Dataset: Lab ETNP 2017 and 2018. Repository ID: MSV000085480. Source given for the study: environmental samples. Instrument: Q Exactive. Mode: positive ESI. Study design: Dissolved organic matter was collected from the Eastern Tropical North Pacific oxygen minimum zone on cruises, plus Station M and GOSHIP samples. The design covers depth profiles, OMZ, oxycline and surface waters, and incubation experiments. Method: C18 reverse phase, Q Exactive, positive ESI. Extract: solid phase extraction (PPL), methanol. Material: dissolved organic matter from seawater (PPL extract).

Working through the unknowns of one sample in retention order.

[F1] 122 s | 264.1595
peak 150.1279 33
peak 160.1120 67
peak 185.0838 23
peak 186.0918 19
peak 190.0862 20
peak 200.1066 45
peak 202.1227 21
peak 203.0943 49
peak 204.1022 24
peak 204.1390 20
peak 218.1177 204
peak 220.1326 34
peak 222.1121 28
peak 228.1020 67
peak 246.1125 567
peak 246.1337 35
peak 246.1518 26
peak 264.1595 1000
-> Ion formula probably C15H22NO3+. A better scan would help confirm this.

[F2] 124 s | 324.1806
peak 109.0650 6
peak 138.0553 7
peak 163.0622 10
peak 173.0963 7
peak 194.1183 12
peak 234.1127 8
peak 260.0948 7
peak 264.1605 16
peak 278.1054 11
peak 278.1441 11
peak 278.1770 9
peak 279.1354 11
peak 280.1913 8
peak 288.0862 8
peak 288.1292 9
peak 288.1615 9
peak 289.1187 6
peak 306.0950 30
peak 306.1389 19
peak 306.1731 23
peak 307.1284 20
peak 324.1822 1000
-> Ion formula probably C17H26NO5+. A better scan would help confirm this.

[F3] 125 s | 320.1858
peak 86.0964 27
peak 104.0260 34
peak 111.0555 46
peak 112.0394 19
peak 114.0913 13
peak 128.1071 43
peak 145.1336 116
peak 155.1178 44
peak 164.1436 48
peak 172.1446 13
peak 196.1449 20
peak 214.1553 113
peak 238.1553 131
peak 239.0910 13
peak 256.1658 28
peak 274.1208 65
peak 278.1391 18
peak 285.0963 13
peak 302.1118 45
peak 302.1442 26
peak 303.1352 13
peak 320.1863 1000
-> Ion formula probably C18H26NO4+.

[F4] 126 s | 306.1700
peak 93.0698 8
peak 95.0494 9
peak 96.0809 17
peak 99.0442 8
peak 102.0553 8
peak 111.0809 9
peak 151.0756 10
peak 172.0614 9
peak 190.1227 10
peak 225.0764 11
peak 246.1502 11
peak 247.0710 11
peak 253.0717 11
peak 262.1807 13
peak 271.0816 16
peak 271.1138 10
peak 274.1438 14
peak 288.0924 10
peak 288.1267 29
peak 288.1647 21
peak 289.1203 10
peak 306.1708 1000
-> Ion formula probably C17H24NO4+.
Peak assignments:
93.0698 C7H9+
95.0494 C6H7O+
96.0809 C6H10N+
99.0442 C5H7O2+
102.0553 C4H8NO2+
111.0809 C7H11O+
151.0756 C9H11O2+
172.0614 C7H10NO4+
190.1227 C12H16NO+
262.1807 C16H24NO2+ (CO2 lost)
274.1438 C16H20NO3+ (CH4O lost)
306.1708 precursor

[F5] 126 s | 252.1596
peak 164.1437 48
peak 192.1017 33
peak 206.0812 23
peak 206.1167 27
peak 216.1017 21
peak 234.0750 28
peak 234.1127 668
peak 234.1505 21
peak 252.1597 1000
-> Composition C14H22NO3+; not identified further. Another ion of the same compound would help confirm this.

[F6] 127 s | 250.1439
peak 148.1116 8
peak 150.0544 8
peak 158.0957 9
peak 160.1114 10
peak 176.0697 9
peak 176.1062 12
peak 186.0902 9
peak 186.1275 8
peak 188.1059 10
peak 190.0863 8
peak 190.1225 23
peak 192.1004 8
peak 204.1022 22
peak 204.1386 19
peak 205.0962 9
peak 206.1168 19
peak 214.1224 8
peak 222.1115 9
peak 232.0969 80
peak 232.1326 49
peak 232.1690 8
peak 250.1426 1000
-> Composition C14H20NO3+; not identified further.
Peak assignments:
148.1116 C10H14N+
150.0544 C8H8NO2+
158.0957 C11H12N+ (C3H8O3 lost)
160.1114 C11H14N+ (C3H6O3 lost)
176.1062 C11H14NO+ (C3H6O2 lost)
186.1275 C13H16N+ (CH2O2 + H2O lost)
190.0863 C11H12NO2+ (C3H8O lost)
190.1225 C12H16NO+ (C2H4O2 lost)
204.1022 C12H14NO2+ (C2H6O lost)
204.1386 C13H18NO+ (CH2O2 lost)
206.1168 C12H16NO2+ (C2H4O lost)
214.1224 C14H16NO+ (2 H2O lost)
232.1326 C14H18NO2+ (H2O lost)
250.1426 precursor

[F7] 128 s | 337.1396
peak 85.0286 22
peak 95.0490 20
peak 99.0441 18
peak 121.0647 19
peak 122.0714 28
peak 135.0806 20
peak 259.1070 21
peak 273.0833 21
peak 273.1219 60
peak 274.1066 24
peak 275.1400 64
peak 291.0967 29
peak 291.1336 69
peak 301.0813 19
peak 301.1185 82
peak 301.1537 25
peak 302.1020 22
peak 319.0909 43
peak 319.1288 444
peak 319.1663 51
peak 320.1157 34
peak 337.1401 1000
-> C16H21N2O6+; most likely C16H20N2O6 as [M+H]+. No structure assigned.
Peak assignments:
85.0286 C4H5O2+
95.0490 C6H7O+
99.0441 C5H7O2+
121.0647 C8H9O+
135.0806 C9H11O+
259.1070 C14H15N2O3+ (C2H6O3 lost)
275.1400 C15H19N2O3+ (CH2O3 lost)
291.1336 C15H19N2O4+ (CH2O2 lost)
301.1185 C16H17N2O4+ (2 H2O lost)
302.1020 C16H16NO5+ (H2O + NH3 lost)
319.1288 C16H19N2O5+ (H2O lost)
337.1401 precursor

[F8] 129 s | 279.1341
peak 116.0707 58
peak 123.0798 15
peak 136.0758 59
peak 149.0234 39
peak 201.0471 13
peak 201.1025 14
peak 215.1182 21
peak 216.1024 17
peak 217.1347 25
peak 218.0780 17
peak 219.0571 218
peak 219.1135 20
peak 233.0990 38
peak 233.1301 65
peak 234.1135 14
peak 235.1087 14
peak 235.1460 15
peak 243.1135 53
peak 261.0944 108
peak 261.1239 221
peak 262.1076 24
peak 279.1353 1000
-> Composition C14H19N2O4+; not identified further. A better scan would help confirm this.
Peak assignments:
116.0707 C5H10NO2+
123.0798 C8H11O+
136.0758 C8H10NO+
149.0234 C8H5O3+
201.1025 C12H13N2O+ (C2H6O3 lost)
215.1182 C13H15N2O+ (CH2O2 + H2O lost)
216.1024 C13H14NO2+ (CH5NO2 lost)
217.1347 C13H17N2O+ (CH2O3 lost)
219.1135 C12H15N2O2+ (C2H4O2 lost)
234.1135 C13H16NO3+ (CH3NO lost)
235.1087 C12H15N2O3+ (C2H4O lost)
243.1135 C14H15N2O2+ (2 H2O lost)
261.1239 C14H17N2O3+ (H2O lost)
262.1076 C14H16NO4+ (NH3 lost)
279.1353 precursor

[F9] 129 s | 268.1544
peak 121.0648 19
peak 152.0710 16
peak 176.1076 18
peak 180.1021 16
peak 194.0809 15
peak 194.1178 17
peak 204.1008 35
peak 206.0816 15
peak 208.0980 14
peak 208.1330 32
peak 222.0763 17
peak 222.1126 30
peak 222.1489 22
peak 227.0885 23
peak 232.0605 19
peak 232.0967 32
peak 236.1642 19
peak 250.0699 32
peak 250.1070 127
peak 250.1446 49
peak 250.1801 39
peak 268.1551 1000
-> Composition C14H22NO4+; not identified further.

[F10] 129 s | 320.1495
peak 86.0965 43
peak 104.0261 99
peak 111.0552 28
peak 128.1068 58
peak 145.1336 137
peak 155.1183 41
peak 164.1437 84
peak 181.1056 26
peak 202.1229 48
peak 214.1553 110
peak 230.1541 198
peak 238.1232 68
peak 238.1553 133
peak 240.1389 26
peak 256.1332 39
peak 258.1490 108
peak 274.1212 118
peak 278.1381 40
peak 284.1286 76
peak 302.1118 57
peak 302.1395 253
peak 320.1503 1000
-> C17H22NO5+; most likely C17H21NO5 as [M+H]+. No structure assigned.
Peak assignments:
86.0965 C5H12N+
104.0261 C7H4O+•
128.1068 C7H14NO+
164.1437 C11H18N+
202.1229 C13H16NO+
230.1541 C15H20NO+ (C2H2O4 lost)
238.1232 C16H16NO+ (CH6O4 lost)
240.1389 C16H18NO+ (CH4O4 lost)
256.1332 C16H18NO2+ (CH2O2 + H2O lost)
258.1490 C16H20NO2+ (CH2O3 lost)
274.1212 C16H18O4+•
278.1381 C15H20NO4+ (C2H2O lost)
284.1286 C17H18NO3+ (2 H2O lost)
302.1395 C17H20NO4+ (H2O lost)
320.1503 precursor

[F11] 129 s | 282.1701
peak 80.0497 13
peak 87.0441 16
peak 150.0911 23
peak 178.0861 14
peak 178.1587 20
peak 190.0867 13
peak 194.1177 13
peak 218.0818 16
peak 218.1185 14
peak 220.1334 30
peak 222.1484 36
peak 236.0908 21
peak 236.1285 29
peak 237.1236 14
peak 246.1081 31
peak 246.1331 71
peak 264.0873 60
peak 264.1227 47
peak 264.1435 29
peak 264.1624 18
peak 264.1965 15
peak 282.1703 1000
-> Ion formula probably C15H24NO4+.
Peak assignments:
80.0497 C5H6N+
87.0441 C4H7O2+
150.0911 C9H12NO+
178.0861 C10H12NO2+
178.1587 C12H20N+
194.1177 C11H16NO2+ (C4H8O2 lost)
218.1185 C13H16NO2+ (C2H8O2 lost)
220.1334 C13H18NO2+ (C2H6O2 lost)
222.1484 C13H20NO2+ (C2H4O2 lost)
236.1285 C13H18NO3+ (C2H6O lost)
282.1703 precursor

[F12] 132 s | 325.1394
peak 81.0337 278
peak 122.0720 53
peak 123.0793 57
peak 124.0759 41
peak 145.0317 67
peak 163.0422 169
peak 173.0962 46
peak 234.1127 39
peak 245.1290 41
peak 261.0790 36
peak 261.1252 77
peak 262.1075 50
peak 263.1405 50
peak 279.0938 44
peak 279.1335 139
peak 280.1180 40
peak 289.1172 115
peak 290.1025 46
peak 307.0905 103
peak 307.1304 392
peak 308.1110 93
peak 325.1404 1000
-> Composition C15H21N2O6+; not identified further.

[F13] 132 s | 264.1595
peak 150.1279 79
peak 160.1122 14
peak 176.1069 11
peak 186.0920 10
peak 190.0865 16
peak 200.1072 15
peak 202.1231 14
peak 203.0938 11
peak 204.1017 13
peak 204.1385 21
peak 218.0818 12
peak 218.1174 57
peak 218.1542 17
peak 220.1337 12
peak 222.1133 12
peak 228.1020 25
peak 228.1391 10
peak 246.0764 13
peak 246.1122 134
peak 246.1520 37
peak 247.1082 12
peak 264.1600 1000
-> Composition C15H22NO3+; not identified further.
Peak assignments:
150.1279 C10H16N+
160.1122 C11H14N+
176.1069 C11H14NO+ (C4H8O2 lost)
186.0920 C12H12NO+ (C3H10O2 lost)
190.0865 C11H12NO2+ (C4H10O lost)
200.1072 C13H14NO+ (C2H8O2 lost)
202.1231 C13H16NO+ (C2H6O2 lost)
204.1017 C12H14NO2+ (C3H8O lost)
204.1385 C13H18NO+ (C2H4O2 lost)
218.1174 C13H16NO2+ (C2H6O lost)
218.1542 C14H20NO+ (CH2O2 lost)
220.1337 C13H18NO2+ (C2H4O lost)
222.1133 C12H16NO3+ (C3H6 lost)
228.1391 C15H18NO+ (2 H2O lost)
264.1600 precursor

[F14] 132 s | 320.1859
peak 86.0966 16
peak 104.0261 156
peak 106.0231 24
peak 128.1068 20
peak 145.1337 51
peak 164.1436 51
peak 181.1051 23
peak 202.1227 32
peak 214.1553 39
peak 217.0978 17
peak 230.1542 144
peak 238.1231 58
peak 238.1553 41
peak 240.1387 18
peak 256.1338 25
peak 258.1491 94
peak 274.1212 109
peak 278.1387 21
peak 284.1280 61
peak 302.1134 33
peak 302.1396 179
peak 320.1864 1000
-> Ion formula probably C18H26NO4+. A better scan would help confirm this.
Peak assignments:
86.0966 C5H12N+
104.0261 C7H4O+•
128.1068 C7H14NO+
164.1436 C11H18N+
202.1227 C13H16NO+
230.1542 C15H20NO+ (C3H6O3 lost)
238.1231 C16H16NO+ (C2H10O3 lost)
240.1387 C16H18NO+ (C2H8O3 lost)
256.1338 C16H18NO2+ (C2H8O2 lost)
258.1491 C16H20NO2+ (C2H6O2 lost)
278.1387 C15H20NO4+ (C3H6 lost)
320.1864 precursor

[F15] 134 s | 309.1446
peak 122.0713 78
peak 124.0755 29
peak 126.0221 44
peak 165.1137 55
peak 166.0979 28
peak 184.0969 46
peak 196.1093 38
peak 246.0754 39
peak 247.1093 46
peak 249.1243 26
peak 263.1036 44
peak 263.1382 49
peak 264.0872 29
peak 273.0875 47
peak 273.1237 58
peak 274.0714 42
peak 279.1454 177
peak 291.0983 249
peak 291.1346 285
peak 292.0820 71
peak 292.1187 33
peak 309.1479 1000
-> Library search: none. No confident formula. Precursor loses H2O to 291.1346, 2 H2O to 273.1237, CH2O2 to 263.1382, C2H6O to 263.1036. Fragments with one fitting formula: 166.0979 C8H12N3O+, 165.1137 C8H13N4+, 124.0755 C7H10NO+, 122.0713 C6H8N3+.

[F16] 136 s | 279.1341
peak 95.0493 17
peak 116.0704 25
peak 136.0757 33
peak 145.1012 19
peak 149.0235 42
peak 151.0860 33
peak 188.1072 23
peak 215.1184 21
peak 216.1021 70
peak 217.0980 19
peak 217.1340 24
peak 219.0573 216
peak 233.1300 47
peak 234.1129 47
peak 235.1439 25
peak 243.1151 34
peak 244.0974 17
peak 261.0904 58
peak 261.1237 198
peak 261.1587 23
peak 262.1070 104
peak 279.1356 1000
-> Composition C14H19N2O4+; not identified further. A better scan would help confirm this.
Peak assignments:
95.0493 C6H7O+
116.0704 C5H10NO2+
136.0757 C8H10NO+
149.0235 C8H5O3+
151.0860 C8H11N2O+
188.1072 C12H14NO+ (C2H5NO3 lost)
215.1184 C13H15N2O+ (CH2O2 + H2O lost)
216.1021 C13H14NO2+ (CH5NO2 lost)
217.0980 C12H13N2O2+ (C2H6O2 lost)
217.1340 C13H17N2O+ (CH2O3 lost)
234.1129 C13H16NO3+ (CH3NO lost)
235.1439 C13H19N2O2+ (CO2 lost)
244.0974 C14H14NO3+ (H2O + NH3 lost)
261.1237 C14H17N2O3+ (H2O lost)
262.1070 C14H16NO4+ (NH3 lost)
279.1356 precursor

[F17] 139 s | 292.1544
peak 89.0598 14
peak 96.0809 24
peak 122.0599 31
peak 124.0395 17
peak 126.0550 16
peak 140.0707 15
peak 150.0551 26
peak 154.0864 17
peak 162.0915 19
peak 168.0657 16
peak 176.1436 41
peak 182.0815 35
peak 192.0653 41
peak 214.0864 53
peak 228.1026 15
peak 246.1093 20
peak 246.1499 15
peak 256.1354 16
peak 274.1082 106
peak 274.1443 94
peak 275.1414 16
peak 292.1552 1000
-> Ion formula probably C16H22NO4+.
Peak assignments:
96.0809 C6H10N+
122.0599 C7H8NO+
124.0395 C6H6NO2+
126.0550 C6H8NO2+
140.0707 C7H10NO2+
150.0551 C8H8NO2+
154.0864 C8H12NO2+
162.0915 C10H12NO+
168.0657 C8H10NO3+
176.1436 C12H18N+
182.0815 C9H12NO3+
192.0653 C10H10NO3+
214.0864 C13H12NO2+ (C3H10O2 lost)
228.1026 C14H14NO2+ (C2H8O2 lost)
246.1499 C15H20NO2+ (CH2O2 lost)
274.1443 C16H20NO3+ (H2O lost)
292.1552 precursor

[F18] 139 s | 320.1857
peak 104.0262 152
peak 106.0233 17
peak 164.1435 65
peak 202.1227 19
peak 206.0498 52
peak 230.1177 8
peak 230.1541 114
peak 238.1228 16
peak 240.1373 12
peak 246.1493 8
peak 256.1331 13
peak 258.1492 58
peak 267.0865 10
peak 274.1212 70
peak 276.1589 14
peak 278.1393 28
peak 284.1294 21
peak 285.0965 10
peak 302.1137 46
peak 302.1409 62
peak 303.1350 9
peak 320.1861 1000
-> Ion formula probably C18H26NO4+.
Peak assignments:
104.0262 C7H4O+•
164.1435 C11H18N+
202.1227 C13H16NO+
230.1177 C14H16NO2+ (C4H10O2 lost)
230.1541 C15H20NO+ (C3H6O3 lost)
238.1228 C16H16NO+ (C2H10O3 lost)
246.1493 C15H20NO2+ (C3H6O2 lost)
256.1331 C16H18NO2+ (C2H8O2 lost)
258.1492 C16H20NO2+ (C2H6O2 lost)
276.1589 C16H22NO3+ (C2H4O lost)
278.1393 C15H20NO4+ (C3H6 lost)
320.1861 precursor

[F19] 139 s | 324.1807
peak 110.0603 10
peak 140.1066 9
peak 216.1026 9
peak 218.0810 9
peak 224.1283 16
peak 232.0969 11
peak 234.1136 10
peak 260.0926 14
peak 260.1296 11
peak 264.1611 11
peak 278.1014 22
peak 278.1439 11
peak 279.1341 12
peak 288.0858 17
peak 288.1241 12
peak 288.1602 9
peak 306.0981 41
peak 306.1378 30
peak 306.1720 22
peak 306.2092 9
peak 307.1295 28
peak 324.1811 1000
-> Ion formula probably C17H26NO5+. A better scan would help confirm this.

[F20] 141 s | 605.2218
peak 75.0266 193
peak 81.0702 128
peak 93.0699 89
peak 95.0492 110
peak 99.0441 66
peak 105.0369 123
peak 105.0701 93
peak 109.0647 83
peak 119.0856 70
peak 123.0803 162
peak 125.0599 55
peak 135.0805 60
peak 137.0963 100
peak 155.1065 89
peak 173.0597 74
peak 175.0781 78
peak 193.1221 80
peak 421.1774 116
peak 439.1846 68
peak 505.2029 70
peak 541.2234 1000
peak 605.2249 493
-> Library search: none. No confident formula. Fragments with one fitting formula: 155.1065 C9H15O2+, 137.0963 C9H13O+, 135.0805 C9H11O+, 125.0599 C7H9O2+, 123.0803 C8H11O+, 119.0856 C9H11+, 109.0647 C7H9O+, 105.0701 C8H9+, 99.0441 C5H7O2+, 95.0492 C6H7O+, 93.0699 C7H9+, 81.0702 C6H9+.

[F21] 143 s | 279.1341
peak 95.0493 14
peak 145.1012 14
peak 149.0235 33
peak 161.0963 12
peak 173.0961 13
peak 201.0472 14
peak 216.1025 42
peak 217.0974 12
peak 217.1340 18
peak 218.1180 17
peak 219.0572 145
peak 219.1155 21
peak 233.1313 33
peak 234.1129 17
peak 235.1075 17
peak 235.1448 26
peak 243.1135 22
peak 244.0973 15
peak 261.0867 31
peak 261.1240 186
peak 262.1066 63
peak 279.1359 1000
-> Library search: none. No confident formula. Precursor loses NH3 to 262.1066, H2O to 261.1240, 2 H2O to 243.1135, CO2 to 235.1448. Fragments with one fitting formula: 95.0493 C6H7O+.

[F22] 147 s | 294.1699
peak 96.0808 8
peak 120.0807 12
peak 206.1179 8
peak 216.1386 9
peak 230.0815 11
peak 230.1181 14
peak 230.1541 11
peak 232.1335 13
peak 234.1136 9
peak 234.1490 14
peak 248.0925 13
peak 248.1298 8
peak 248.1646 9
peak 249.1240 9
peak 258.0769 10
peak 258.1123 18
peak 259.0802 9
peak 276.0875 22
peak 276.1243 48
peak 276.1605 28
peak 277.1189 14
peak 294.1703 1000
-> Ion formula probably C16H24NO4+.
Peak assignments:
96.0808 C6H10N+
120.0807 C8H10N+
206.1179 C12H16NO2+ (C4H8O2 lost)
216.1386 C14H18NO+ (C2H6O3 lost)
230.1181 C14H16NO2+ (C2H8O2 lost)
230.1541 C15H20NO+ (CH2O2 + H2O lost)
232.1335 C14H18NO2+ (C2H6O2 lost)
234.1136 C13H16NO3+ (C3H8O lost)
234.1490 C14H20NO2+ (C2H4O2 lost)
248.1646 C15H22NO2+ (CH2O2 lost)
276.1605 C16H22NO3+ (H2O lost)
294.1703 precursor
